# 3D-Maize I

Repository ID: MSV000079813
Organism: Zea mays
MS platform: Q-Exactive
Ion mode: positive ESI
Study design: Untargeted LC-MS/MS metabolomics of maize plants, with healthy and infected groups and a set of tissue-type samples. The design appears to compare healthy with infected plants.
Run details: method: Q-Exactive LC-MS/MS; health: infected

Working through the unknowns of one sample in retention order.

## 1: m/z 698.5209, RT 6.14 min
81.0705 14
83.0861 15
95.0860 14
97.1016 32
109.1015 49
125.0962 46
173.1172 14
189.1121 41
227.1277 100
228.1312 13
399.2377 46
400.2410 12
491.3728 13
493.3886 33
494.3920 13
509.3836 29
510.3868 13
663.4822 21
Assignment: Tentative composition C39H72NO9+.
Annotated peaks: 81.0705 C6H9+ | 83.0861 C6H11+ | 95.0860 C7H11+ | 97.1016 C7H13+ | 109.1015 C8H13+ | 125.0962 C8H13O+ | 173.1172 C9H17O3+ | 189.1121 C9H17O4+ | 227.1277 C12H19O4+ | 399.2377 C21H35O7+ | 491.3728 C30H51O5+ | 493.3886 C30H53O5+ | 509.3836 C30H53O6+ (C9H19NO3 lost) | 663.4822 C39H67O8+ (H2O + NH3 lost)

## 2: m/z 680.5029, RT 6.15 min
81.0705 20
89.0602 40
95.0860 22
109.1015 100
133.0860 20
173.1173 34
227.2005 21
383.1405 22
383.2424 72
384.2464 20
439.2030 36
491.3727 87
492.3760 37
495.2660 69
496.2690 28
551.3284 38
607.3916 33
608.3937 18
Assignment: Small ions: 109.1015 C8H13+, 95.0860 C7H11+, 89.0602 C4H9O2+, 81.0705 C6H9+. Often a marker: 89.0602 (polyethylene glycol unit); isomers are possible. Formula: undetermined. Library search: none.

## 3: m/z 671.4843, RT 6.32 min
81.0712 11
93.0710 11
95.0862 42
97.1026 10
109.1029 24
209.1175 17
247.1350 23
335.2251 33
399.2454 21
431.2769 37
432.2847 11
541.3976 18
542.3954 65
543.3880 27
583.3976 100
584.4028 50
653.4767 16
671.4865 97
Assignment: Tentative composition C39H68NaO7+.
Annotated peaks: 93.0710 C7H9+ | 95.0862 C7H11+ | 209.1175 C12H17O3+ | 431.2769 C24H40NaO5+ | 432.2847 C24H41NaO5+• | 542.3954 C32H55NaO5+• | 583.3976 C34H56NaO6+ (C5H12O lost) | 653.4767 C39H66NaO6+ (H2O lost) | 671.4865 C39H68NaO7+ (precursor)
